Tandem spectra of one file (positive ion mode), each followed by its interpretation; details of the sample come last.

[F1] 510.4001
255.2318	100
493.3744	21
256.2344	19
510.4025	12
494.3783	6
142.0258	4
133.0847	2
Tentatively CCCCCCCCCCCCCC(=O)OCCOCCOCCOCCOCCOCCO or a related isomer (C26H52O8, [M+NH4]+). RT = 418 s.
Candidates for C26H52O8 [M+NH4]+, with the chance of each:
- 0.60 CCCCCCCCCCCCCC(=O)OCCOCCOCCOCCOCCOCCO
- 0.40 something else
Peaks:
- 255.2318 = C16H31O2+
- 493.3744 = C26H53O8+ loss of NH3
- 510.4025 = precursor

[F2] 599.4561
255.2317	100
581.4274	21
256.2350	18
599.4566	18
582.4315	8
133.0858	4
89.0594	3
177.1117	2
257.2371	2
Ion formula probably C31H65O10+. What was isolated is the M+2 isotope of that ion. RT = 416 s

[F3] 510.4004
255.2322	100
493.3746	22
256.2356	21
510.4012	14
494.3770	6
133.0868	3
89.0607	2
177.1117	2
Tentatively CCCCCCCCCCCCCC(=O)OCCOCCOCCOCCOCCOCCO or a related isomer (C26H52O8, [M+NH4]+). RT = 417 s.
Candidates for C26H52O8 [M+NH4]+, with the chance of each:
- 0.60 CCCCCCCCCCCCCC(=O)OCCOCCOCCOCCOCCOCCO
- 0.40 something else
Peaks:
- 255.2322 = C16H31O2+
- 493.3746 = C26H53O8+ loss of NH3
- 510.4012 = precursor

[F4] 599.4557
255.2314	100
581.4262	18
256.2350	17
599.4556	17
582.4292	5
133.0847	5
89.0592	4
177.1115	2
Ion formula probably C31H65O10+. What was isolated is the M+2 isotope of that ion. RT = 414 s

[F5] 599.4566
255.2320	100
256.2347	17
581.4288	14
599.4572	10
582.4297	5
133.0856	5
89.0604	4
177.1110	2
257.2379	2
Ion formula probably C40H59N2O2+. This spectrum alone may not be enough to confirm it. RT = 417 s.
Candidates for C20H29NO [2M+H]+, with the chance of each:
- 0.28 2-Undecyl-4(1H)-quinolinone, CCCCCCCCCCCc1cc(=O)c2ccccc2[nH]1
- 0.72 something else
Peaks:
- 255.2320 = C16H31O2+
- 599.4572 = precursor

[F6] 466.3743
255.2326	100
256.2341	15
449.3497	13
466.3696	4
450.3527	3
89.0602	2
Tentatively CCCCCCCCCCCCCC(=O)OCCOCCOCCOCCOCCO or a related isomer (C24H48O7, [M+NH4]+). Likely class: Fatty Acyls. RT = 419 s.
Candidates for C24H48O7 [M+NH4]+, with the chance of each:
- 0.67 CCCCCCCCCCCCCC(=O)OCCOCCOCCOCCOCCO
- 0.33 something else
Peaks:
- 255.2326 = C16H31O2+
- 466.3696 = precursor

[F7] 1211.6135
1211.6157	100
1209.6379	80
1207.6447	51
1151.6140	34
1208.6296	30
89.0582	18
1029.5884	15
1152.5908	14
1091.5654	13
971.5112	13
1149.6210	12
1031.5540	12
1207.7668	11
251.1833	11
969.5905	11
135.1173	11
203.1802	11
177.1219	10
Mass differences fit C6H12O6 to 1031.5540. Small ions: 135.1173 C10H15+. RT = 426 s

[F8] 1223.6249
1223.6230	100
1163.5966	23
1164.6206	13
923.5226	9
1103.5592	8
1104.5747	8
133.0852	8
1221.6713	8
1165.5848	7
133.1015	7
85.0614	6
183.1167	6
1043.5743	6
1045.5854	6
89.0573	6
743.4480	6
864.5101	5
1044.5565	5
Mass differences fit C2H4O2 to 1163.5966. RT = 429 s

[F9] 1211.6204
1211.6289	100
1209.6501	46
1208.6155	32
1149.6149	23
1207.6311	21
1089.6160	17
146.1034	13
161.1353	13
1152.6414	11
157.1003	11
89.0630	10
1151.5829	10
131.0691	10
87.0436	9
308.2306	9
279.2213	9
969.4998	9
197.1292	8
Small ions: 157.1003 C12H13+, 87.0436 C4H7O2+. RT = 425 s

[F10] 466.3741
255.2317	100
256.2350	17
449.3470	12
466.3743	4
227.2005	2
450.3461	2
Tentatively CCCCCCCCCCCCCC(=O)OCCOCCOCCOCCOCCO or a related isomer (C24H48O7, [M+NH4]+). RT = 418 s.
Candidates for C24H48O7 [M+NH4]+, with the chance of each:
- 0.67 CCCCCCCCCCCCCC(=O)OCCOCCOCCOCCOCCO
- 0.33 something else
Peaks:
- 255.2317 = C16H31O2+
- 449.3470 = C24H49O7+ loss of NH3
- 466.3743 = precursor

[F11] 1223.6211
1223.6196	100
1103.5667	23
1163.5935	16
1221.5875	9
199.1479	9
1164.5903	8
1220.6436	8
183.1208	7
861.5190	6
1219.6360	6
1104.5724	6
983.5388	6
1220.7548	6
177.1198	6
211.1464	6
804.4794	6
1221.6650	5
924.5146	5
Mass differences fit C2H4O2 to 1163.5935. RT = 428 s

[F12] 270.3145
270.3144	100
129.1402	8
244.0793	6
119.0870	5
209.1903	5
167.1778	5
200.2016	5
Ion formula probably C18H40N+. A better scan would help confirm this. RT = 430 s

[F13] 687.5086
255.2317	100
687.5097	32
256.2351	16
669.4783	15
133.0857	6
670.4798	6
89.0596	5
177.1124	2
C35H73O12+; most likely C35H72O12 as [M+H]+. No structure assigned. Likely class: Organooxygen compounds. What was isolated is the M+2 isotope of that ion. RT = 413 s

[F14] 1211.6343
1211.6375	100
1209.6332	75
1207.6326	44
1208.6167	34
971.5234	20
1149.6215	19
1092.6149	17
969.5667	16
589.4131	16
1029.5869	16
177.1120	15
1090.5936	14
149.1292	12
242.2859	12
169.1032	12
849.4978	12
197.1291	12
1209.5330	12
Unknown. RT = 424 s

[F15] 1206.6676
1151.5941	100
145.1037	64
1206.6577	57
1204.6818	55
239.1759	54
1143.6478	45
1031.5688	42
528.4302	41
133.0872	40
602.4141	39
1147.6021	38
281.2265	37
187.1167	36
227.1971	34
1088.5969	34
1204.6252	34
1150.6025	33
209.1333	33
Mass differences fit C4H8 to 1150.6025. RT = 427 s

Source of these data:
Sample origin: Homo sapiens
MS platform: maXis
Study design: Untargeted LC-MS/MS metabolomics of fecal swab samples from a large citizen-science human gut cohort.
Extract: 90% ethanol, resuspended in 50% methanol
Material: feces
Study: AmericanGut3K dataset
Accession: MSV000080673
